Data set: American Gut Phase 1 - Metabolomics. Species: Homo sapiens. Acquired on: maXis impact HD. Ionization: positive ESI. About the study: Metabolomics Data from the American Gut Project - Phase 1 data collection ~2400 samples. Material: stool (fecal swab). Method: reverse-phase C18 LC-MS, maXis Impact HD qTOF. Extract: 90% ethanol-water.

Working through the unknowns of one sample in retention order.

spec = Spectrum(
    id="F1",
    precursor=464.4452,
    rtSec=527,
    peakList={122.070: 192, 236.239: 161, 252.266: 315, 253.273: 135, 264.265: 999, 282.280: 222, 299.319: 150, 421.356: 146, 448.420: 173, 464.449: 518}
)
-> Ion formula probably C30H58NO2+. Much of the strong signal is not assigned to this ion.

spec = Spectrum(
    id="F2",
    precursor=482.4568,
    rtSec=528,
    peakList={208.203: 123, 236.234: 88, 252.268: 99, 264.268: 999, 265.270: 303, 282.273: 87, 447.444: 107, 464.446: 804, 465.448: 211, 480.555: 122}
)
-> Tentatively the lipid Cer 30:1;O2 (C30H59NO3, [M+H]+).
Peak formulas, by exact mass: 252.268 = C17H34N+; 264.268 = C18H34N+; 464.446 = C30H58NO2+ (H2O lost)

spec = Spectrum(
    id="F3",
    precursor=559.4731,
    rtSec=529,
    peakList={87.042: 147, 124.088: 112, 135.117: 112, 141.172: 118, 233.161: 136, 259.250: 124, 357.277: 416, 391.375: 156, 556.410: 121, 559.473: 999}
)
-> Ion formula probably C36H63O4+.

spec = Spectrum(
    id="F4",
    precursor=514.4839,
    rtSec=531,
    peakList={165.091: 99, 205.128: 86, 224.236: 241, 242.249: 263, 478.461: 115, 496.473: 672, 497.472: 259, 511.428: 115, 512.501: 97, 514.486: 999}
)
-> Mass differences fit H2O to 496.473, 2 H2O to 478.461.

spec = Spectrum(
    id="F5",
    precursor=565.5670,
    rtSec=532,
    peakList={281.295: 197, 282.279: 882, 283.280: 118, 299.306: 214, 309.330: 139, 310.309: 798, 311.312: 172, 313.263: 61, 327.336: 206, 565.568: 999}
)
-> [M+H]+ of C36H72N2O2; probably N-[2-(hexadecanoylamino)ethyl]octadecanamide, CCCCCCCCCCCCCCCCCC(=O)NCCNC(=O)CCCCCCCCCCCCCCC or a near isomer.
Peak formulas, by exact mass: 281.295 = C18H37N2+; 282.279 = C18H36NO+; 299.306 = C18H39N2O+; 310.309 = C20H40NO+; 327.336 = C20H43N2O+; 565.568 = precursor
Candidates for C36H72N2O2 [M+H]+, with the chance of each: N-[2-(hexadecanoylamino)ethyl]octadecanamide, CCCCCCCCCCCCCCCCCC(=O)NCCNC(=O)CCCCCCCCCCCCCCC (72%); not listed (28%)

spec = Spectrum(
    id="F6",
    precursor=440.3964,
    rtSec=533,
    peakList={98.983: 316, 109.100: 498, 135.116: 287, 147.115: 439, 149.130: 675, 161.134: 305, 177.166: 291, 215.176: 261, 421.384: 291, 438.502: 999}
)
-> Unknown.

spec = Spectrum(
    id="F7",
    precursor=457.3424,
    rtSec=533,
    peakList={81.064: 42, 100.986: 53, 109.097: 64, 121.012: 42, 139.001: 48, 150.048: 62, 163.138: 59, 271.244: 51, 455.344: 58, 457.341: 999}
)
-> Ion formula probably C28H45N2O3+. This scan alone may not settle the call.

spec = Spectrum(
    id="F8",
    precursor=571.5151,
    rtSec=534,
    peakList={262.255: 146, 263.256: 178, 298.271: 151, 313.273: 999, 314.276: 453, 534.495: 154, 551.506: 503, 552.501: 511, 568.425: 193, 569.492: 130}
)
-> Mass differences fit HF to 551.506.

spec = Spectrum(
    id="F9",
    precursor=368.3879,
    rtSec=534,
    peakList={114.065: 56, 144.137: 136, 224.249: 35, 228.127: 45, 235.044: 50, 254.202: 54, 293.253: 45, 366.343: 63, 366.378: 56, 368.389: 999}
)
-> Ion formula probably C24H50NO+.

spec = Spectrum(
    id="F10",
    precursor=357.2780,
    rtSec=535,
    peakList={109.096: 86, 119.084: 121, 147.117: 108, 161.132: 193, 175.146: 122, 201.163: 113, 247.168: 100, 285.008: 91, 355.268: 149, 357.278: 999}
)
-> The ion is C24H37O2+.

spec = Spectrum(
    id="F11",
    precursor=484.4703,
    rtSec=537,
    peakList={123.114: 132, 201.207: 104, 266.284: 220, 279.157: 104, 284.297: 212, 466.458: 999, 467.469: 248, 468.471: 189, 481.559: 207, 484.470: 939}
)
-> Tentatively the lipid Cer 30:0;O2 (C30H61NO3, [M+H]+).
Peak formulas, by exact mass: 266.284 = C18H36N+; 466.458 = C30H60NO2+ (H2O lost); 484.470 = precursor

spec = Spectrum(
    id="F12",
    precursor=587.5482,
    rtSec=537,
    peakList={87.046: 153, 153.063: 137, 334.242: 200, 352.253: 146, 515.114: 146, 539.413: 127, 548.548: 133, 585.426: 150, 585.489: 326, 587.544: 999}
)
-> Ion formula probably C36H72N2NaO2+. This ion alone may not settle the call.

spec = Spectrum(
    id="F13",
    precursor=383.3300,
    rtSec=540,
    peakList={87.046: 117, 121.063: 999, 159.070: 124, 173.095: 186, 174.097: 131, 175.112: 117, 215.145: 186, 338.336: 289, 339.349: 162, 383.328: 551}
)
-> Ion formula probably C27H43O+. This scan alone may not settle the call. Much of the strong signal is not assigned to this ion.

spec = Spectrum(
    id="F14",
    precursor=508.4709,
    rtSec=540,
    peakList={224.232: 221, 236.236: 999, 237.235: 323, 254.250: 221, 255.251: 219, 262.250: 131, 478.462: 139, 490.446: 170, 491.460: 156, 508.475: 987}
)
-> Likely the lipid Cer 32:2;O2 (C32H61NO3, [M+H]+).

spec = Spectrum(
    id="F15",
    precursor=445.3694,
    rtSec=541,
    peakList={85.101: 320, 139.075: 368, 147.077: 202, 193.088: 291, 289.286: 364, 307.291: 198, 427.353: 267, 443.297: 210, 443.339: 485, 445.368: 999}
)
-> Ion formula probably C29H49O3+. This scan alone may not settle the call.

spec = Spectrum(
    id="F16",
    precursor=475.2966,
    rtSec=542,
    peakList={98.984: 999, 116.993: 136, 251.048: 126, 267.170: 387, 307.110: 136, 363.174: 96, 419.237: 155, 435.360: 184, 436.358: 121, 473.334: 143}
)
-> Ion formula probably C28H44O4P+. This scan alone may not settle the call.
Peak formulas, by exact mass: 98.984 = H4O4P+; 267.170 = C12H28O4P+; 307.110 = C16H20O4P+; 363.174 = C20H28O4P+

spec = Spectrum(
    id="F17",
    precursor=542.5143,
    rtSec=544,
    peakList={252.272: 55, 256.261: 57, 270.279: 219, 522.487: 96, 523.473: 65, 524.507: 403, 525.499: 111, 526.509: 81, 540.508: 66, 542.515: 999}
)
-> The ion is C33H68NO4+.

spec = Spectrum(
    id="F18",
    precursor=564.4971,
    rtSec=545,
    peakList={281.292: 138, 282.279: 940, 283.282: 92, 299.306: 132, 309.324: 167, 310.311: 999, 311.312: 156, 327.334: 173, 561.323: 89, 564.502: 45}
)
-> Tentatively the lipid Cer 33:0;O3 (C33H67NO4, [M+Na]+). This ion alone may not settle the call.
Peak formulas, by exact mass: 282.279 = C18H36NO+; 310.311 = C20H40NO+

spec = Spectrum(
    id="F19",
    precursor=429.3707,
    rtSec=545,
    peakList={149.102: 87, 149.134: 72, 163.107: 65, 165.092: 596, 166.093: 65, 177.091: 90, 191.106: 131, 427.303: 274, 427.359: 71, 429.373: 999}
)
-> Ion formula probably C29H49O2+.
Peak formulas, by exact mass: 165.092 = C10H13O2+; 177.091 = C11H13O2+; 191.106 = C12H15O2+; 429.373 = precursor

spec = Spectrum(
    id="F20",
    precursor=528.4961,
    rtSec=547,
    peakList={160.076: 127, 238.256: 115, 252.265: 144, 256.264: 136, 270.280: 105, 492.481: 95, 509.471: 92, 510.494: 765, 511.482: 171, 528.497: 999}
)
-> The ion is C32H66NO4+. This scan alone may not settle the call.

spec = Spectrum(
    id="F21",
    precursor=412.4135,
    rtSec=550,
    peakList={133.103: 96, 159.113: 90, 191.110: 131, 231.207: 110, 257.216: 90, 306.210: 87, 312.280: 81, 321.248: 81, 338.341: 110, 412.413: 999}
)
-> Ion formula probably C26H54NO2+. This scan alone may not settle the call.

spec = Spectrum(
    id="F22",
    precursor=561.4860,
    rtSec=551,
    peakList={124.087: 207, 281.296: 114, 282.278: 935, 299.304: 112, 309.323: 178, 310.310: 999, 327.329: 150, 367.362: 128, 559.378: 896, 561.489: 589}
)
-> Ion formula probably C36H65O4+. This scan alone may not settle the call.

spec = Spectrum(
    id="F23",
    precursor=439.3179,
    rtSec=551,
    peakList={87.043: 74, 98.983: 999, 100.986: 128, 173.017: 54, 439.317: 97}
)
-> Formula candidates: C22H48O6P+ (37% of fragment height). Small ions: 87.043 C4H7O2+.

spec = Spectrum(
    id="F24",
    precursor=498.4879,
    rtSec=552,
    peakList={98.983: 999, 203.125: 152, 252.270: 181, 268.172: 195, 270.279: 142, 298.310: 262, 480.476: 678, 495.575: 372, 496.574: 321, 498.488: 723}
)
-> Ion formula probably C31H64NO3+.

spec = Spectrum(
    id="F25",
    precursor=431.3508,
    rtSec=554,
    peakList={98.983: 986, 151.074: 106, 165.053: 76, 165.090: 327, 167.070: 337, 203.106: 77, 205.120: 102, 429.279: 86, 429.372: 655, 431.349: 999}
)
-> Ion formula probably C28H47O3+. This scan alone may not settle the call.

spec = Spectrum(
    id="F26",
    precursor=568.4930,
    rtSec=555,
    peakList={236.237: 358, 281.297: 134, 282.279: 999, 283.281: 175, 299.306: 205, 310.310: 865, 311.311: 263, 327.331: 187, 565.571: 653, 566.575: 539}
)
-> Ion formula probably C34H66NO5+.

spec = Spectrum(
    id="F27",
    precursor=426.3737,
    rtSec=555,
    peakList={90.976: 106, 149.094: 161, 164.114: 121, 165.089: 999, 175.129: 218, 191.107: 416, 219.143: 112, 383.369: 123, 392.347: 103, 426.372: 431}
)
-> Unknown.

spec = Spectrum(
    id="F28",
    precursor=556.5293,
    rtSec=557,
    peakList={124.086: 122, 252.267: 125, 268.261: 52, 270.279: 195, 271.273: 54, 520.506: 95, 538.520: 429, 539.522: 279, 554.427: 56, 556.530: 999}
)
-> Likely formula C34H69NO4 ([M+H]+, ion C34H70NO4+). Likely class: Sphingolipids.
Peak formulas, by exact mass: 252.267 = C17H34N+; 270.279 = C17H36NO+; 520.506 = C34H66NO2+ (2 H2O lost); 538.520 = C34H68NO3+ (H2O lost); 556.530 = precursor

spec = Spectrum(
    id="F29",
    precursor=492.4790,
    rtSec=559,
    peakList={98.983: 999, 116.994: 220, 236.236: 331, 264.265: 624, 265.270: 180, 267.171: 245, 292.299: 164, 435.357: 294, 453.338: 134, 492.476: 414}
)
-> The ion is C32H62NO2+. Much of the strong signal is not assigned to this ion.

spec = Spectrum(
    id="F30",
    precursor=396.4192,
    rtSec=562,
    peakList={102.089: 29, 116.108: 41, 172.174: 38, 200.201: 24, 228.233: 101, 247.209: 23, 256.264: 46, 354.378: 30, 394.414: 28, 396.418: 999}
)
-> Tentatively N-dodecyltetradecanamide, CCCCCCCCCCCCCC(=O)NCCCCCCCCCCCC or a related isomer (C26H53NO, [M+H]+).
